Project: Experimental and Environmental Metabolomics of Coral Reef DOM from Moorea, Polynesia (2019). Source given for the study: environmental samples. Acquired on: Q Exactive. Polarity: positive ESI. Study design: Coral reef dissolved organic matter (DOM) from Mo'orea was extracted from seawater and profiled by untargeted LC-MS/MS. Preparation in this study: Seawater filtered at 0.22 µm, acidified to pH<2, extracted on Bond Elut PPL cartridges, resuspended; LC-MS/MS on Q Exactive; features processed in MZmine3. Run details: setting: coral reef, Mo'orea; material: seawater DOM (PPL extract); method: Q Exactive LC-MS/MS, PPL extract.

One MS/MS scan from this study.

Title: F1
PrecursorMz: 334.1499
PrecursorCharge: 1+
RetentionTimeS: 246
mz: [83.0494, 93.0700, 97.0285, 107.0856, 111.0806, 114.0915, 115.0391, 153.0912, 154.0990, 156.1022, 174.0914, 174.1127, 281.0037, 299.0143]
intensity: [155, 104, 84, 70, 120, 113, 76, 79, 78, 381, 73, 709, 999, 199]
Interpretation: The ion is C14H24NO8+. This scan alone may not settle the call.
Peaks:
  83.0494: C5H7O+
  93.0700: C7H9+
  97.0285: C5H5O2+
  107.0856: C8H11+
  111.0806: C7H11O+
  114.0915: C6H12NO+
  115.0391: C5H7O3+
  153.0912: C9H13O2+ loss of C5H11NO6
  156.1022: C8H14NO2+ loss of C6H10O6
  174.0914: C11H12NO+ loss of C3H12O7
  174.1127: C8H16NO3+ loss of C6H8O5
